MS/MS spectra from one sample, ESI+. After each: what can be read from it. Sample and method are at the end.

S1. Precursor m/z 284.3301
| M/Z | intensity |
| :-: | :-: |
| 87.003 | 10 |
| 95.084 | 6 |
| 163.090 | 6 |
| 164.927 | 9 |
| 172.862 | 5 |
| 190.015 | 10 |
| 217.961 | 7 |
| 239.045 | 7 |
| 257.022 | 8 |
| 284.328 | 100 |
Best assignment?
Ion formula probably C19H42N+. This scan alone may not settle the call. It comes off at 6.2 min.

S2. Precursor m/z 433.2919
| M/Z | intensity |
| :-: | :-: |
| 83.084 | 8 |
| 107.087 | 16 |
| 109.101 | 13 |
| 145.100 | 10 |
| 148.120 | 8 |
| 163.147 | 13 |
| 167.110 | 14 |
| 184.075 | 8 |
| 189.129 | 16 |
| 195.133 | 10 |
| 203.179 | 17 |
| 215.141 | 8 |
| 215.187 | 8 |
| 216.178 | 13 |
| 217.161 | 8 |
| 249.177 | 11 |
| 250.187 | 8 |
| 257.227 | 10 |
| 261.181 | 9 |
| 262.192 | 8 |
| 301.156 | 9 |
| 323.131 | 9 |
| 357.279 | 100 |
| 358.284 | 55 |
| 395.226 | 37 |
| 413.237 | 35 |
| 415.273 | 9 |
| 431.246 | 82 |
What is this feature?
Ion formula probably C24H42NaO5+. This ion alone may not settle the call. It comes off at 6.0 min.

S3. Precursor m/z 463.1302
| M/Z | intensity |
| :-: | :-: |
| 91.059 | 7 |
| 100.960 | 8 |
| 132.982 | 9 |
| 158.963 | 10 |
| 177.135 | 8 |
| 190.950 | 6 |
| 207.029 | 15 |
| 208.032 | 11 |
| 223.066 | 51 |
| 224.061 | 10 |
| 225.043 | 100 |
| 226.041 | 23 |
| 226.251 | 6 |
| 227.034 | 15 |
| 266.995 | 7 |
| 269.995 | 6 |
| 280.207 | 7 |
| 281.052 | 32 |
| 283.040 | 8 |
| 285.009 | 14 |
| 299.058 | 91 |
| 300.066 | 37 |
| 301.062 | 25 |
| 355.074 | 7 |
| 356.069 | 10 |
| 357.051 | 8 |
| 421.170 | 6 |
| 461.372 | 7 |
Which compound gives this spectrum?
No confident formula. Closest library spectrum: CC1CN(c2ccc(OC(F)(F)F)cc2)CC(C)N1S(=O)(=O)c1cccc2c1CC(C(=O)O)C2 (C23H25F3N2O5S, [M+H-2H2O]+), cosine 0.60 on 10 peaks; too weak to name it. It comes off at 6.8 min.

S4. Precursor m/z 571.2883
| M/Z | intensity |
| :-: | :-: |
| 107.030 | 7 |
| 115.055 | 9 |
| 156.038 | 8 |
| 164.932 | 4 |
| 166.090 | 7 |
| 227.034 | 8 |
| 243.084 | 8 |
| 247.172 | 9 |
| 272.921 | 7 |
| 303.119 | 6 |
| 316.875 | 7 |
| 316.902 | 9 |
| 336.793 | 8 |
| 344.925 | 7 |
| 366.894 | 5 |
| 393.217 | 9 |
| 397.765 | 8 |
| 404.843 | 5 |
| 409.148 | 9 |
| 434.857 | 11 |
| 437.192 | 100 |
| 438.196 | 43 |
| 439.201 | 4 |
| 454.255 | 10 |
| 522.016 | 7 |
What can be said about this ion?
Ion formula probably C32H43O9+. This scan alone may not settle the call. It comes off at 5.5 min.

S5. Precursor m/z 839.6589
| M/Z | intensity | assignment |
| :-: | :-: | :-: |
| 86.096 | 18 | C5H12N+ |
| 146.982 | 11 | C2H5NaO4P+ |
| 158.963 | 10 |  |
| 168.070 | 6 |  |
| 184.072 | 100 |  |
| 186.079 | 7 |  |
| 226.954 | 29 |  |
| 227.952 | 8 |  |
| 264.262 | 7 |  |
| 268.799 | 6 |  |
| 294.941 | 9 |  |
| 332.926 | 7 |  |
| 362.923 | 16 |  |
| 430.914 | 11 |  |
| 654.606 | 19 |  |
| 655.612 | 25 |  |
| 656.601 | 29 |  |
| 657.607 | 7 |  |
| 705.941 | 7 |  |
| 778.607 | 34 | C44H86NNaO6P+ |
| 779.620 | 18 |  |
| 780.593 | 40 |  |
| 781.590 | 30 |  |
| 782.598 | 8 |  |
| 835.666 | 8 |  |
| 835.723 | 6 |  |
| 837.687 | 27 |  |
| 839.659 | 29 | C46H93N2NaO7P+ precursor |
Annotation?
Ion formula probably C46H93N2NaO7P+. Confidence 0.61. It comes off at 6.5 min.

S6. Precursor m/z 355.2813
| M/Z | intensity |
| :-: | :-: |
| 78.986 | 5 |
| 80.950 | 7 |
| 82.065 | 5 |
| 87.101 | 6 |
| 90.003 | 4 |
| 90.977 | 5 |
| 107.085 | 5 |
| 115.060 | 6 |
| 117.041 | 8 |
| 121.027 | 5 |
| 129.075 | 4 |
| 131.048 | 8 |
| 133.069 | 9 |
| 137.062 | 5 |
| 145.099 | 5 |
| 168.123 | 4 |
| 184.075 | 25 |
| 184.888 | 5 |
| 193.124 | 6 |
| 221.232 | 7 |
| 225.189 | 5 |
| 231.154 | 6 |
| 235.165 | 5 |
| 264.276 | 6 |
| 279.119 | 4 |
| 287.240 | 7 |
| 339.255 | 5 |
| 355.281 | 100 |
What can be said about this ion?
Low-mass fragments fit 168.123 C7H14N5+, 107.085 C8H11+, 82.065 C5H8N+. No confident formula. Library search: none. It comes off at 6.7 min.

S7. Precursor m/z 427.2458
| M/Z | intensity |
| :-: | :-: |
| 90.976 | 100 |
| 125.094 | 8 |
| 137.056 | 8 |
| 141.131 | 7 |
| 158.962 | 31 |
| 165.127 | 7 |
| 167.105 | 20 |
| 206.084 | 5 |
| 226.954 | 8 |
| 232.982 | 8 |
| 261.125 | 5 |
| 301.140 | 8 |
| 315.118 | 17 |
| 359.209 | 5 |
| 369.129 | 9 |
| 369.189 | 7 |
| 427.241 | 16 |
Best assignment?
Ion formula probably C24H36NaO5+. This scan alone may not settle the call. Much of the strong signal is not assigned to this ion. It comes off at 6.9 min.

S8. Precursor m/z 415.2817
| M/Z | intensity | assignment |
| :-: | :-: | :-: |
| 93.070 | 2 | C7H9+ |
| 95.084 | 3 |  |
| 107.084 | 4 |  |
| 119.085 | 2 | C9H11+ |
| 127.075 | 2 | C7H11O2+ |
| 133.100 | 3 | C10H13+ |
| 135.115 | 3 |  |
| 147.117 | 3 |  |
| 149.134 | 2 |  |
| 161.135 | 3 |  |
| 175.148 | 3 | C13H19+ |
| 189.163 | 1 | C14H21+ |
| 193.121 | 2 | C12H17O2+ |
| 201.166 | 2 |  |
| 215.185 | 2 |  |
| 221.152 | 2 | C14H21O2+ |
| 241.197 | 2 |  |
| 243.209 | 1 |  |
| 247.168 | 2 | C16H23O2+ |
| 261.187 | 2 |  |
| 275.203 | 1 |  |
| 321.258 | 1 | C24H33+ |
| 339.263 | 2 | C22H36NaO+ |
| 357.276 | 10 |  |
| 358.280 | 4 |  |
| 395.229 | 3 |  |
| 413.238 | 4 |  |
| 415.282 | 100 | C24H40NaO4+ precursor |
What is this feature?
Likely formula C24H40O4 ([M+Na]+, ion C24H40NaO4+). This scan alone may not settle the call. Confidence 0.88. It comes off at 6.0 min.

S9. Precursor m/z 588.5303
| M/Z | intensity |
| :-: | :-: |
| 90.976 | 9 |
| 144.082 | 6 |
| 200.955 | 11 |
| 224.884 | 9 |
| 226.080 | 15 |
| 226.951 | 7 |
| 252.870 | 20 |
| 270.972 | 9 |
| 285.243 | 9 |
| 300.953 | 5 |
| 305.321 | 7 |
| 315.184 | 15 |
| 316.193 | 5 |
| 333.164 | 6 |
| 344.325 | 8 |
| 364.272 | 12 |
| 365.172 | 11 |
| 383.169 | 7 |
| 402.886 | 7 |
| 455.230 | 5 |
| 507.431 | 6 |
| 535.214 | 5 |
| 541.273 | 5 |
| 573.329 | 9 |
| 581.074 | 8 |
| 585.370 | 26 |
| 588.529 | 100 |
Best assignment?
Composition C36H71NNaO3+; not identified further. This ion alone may not settle the call. It comes off at 6.7 min.

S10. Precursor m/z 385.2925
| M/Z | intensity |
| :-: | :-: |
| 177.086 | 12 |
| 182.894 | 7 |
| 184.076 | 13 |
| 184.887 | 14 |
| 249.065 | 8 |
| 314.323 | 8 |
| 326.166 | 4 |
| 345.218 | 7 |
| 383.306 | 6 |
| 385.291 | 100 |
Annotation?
Likely siloxane background ion. This scan alone may not settle the call. Confidence 0.86. It comes off at 6.7 min.

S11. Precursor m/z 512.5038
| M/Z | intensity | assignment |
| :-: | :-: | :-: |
| 88.076 | 15 | C4H10NO+ |
| 102.093 | 2 |  |
| 128.956 | 4 |  |
| 184.891 | 5 |  |
| 186.076 | 3 |  |
| 201.059 | 4 |  |
| 202.119 | 3 |  |
| 215.113 | 2 |  |
| 228.232 | 17 | C14H30NO+ |
| 233.095 | 3 |  |
| 246.237 | 3 |  |
| 256.094 | 3 |  |
| 256.264 | 87 |  |
| 257.265 | 9 |  |
| 264.271 | 3 |  |
| 274.281 | 8 |  |
| 275.278 | 7 |  |
| 283.264 | 100 | C18H35O2+ |
| 284.267 | 25 |  |
| 310.804 | 3 |  |
| 311.293 | 3 |  |
| 312.298 | 4 |  |
| 315.203 | 3 |  |
| 324.205 | 3 |  |
| 341.239 | 3 |  |
| 423.304 | 3 |  |
| 470.338 | 3 |  |
| 512.504 | 20 | C32H66NO3+ precursor |
What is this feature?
Composition C32H66NO3+; not identified further. This scan alone may not settle the call. Confidence 0.96. It comes off at 6.7 min.

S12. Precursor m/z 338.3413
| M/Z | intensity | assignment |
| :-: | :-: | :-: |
| 79.054 | 24 | C6H7+ |
| 81.070 | 33 | C6H9+ |
| 83.085 | 100 | C6H11+ |
| 85.100 | 14 | C6H13+ |
| 93.069 | 34 | C7H9+ |
| 95.084 | 36 | C7H11+ |
| 97.064 | 20 | C6H9O+ |
| 97.102 | 99 | C7H13+ |
| 100.076 | 51 | C5H10NO+ |
| 107.085 | 41 | C8H11+ |
| 108.087 | 11 |  |
| 109.101 | 14 | C8H13+ |
| 111.078 | 18 |  |
| 111.117 | 29 | C8H15+ |
| 114.092 | 51 | C6H12NO+ |
| 121.101 | 25 | C9H13+ |
| 125.095 | 28 | C8H13O+ |
| 135.116 | 51 | C10H15+ |
| 142.122 | 13 | C8H16NO+ |
| 149.131 | 22 | C11H17+ |
| 150.138 | 12 |  |
| 151.151 | 13 |  |
| 163.150 | 19 |  |
| 261.255 | 12 |  |
| 296.324 | 10 |  |
| 303.304 | 12 | C22H39+ |
| 321.310 | 14 |  |
| 338.339 | 16 | C22H44NO+ precursor |
Annotation?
Likely formula C22H43NO ([M+H]+, ion C22H44NO+). Confidence 0.94. It comes off at 6.4 min.

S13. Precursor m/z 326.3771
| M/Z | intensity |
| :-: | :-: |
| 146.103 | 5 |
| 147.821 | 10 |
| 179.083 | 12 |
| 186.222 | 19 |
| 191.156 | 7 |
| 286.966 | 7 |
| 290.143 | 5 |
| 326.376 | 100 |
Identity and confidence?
Ion formula probably C22H48N+. This scan alone may not settle the call. It comes off at 6.3 min.

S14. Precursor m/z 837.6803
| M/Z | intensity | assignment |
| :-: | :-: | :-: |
| 86.096 | 19 | C5H12N+ |
| 146.981 | 12 | C2H5NaO4P+ |
| 166.022 | 8 |  |
| 184.072 | 100 |  |
| 186.076 | 12 |  |
| 226.952 | 32 |  |
| 237.109 | 9 |  |
| 243.849 | 10 |  |
| 268.957 | 8 |  |
| 362.927 | 28 |  |
| 366.145 | 8 |  |
| 430.918 | 11 |  |
| 526.841 | 8 |  |
| 551.506 | 8 |  |
| 652.599 | 8 |  |
| 654.613 | 43 |  |
| 655.613 | 38 |  |
| 656.603 | 54 |  |
| 657.598 | 20 |  |
| 658.616 | 10 |  |
| 776.584 | 8 |  |
| 778.608 | 60 | C44H86NNaO6P+ |
| 779.616 | 37 |  |
| 780.588 | 68 |  |
| 781.589 | 25 |  |
| 781.633 | 15 |  |
| 816.678 | 9 |  |
| 835.693 | 8 |  |
What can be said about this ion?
Ion formula probably C47H95N2NaO6P+. Confidence 0.61. It comes off at 6.6 min.

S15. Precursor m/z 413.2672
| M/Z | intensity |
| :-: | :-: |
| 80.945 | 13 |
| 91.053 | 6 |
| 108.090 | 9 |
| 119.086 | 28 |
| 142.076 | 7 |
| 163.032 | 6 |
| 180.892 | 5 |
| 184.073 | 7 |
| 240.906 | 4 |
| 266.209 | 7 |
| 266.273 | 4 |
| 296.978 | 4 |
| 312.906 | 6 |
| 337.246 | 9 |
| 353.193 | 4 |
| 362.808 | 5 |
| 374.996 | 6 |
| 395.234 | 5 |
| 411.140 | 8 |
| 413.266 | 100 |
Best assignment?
Ion formula probably C24H38NaO4+. This scan alone may not settle the call. It comes off at 5.7 min.

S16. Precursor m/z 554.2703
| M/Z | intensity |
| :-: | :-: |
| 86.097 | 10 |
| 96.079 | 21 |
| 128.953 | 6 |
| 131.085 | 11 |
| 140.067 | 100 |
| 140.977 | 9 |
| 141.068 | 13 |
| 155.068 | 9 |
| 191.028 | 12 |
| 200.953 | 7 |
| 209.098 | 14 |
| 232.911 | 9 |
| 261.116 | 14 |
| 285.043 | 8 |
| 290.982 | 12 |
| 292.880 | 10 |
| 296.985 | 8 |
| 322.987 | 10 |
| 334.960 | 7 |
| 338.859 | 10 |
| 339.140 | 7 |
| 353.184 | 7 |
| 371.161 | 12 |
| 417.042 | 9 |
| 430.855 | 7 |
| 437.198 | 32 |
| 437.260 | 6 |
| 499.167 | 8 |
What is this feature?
Low-mass fragments fit 131.085 C10H11+, 86.097 C5H12N+. No confident formula. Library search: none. It comes off at 5.5 min.

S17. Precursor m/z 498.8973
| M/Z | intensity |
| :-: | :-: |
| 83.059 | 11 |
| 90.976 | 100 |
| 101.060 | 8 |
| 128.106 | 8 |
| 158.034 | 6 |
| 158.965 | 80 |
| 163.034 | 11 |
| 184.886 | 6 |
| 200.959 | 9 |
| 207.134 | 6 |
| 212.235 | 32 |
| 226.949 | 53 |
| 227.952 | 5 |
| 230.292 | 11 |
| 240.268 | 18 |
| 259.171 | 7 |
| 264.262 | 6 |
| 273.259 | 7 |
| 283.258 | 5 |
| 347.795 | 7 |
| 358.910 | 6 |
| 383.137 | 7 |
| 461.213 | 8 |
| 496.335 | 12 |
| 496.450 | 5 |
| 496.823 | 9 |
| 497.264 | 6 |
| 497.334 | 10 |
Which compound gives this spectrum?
Likely inorganic or metal-containing ion. This scan alone may not settle the call. Confidence 0.73. It comes off at 6.8 min.

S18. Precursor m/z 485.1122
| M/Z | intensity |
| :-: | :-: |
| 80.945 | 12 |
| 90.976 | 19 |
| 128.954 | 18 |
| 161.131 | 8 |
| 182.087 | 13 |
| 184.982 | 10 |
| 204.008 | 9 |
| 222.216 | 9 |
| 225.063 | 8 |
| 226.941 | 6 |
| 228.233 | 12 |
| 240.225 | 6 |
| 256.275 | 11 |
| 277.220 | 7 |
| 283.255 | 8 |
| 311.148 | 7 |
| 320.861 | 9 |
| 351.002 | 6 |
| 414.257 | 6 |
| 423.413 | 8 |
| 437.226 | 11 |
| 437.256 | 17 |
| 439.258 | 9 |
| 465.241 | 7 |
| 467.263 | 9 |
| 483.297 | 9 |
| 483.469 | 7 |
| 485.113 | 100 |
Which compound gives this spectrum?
Ion formula probably C23H21F3N2NaO3S+. This ion alone may not settle the call. It comes off at 6.8 min.

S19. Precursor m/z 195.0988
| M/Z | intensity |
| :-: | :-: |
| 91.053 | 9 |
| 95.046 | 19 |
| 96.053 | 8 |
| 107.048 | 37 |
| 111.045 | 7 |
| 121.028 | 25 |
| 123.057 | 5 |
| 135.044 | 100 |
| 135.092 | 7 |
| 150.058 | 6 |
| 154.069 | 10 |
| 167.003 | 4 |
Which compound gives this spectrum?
Ion formula probably C9H16NaO3+. This scan alone may not settle the call. Much of the strong signal is not assigned to this ion. It comes off at 5.5 min.

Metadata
Source given for the study: multiple bacteria species
Mass spectrometer: maXis
Preparation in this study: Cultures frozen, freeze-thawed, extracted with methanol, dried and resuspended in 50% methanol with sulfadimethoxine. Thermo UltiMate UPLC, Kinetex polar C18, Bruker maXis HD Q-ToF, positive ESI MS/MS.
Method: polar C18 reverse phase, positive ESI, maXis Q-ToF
Time: 72 h anaerobic incubation
Strain: Veillonella sp. 3_1_44
Medium: fecal culture medium with bile salts
Extract: methanol
Material: bacterial culture
Title: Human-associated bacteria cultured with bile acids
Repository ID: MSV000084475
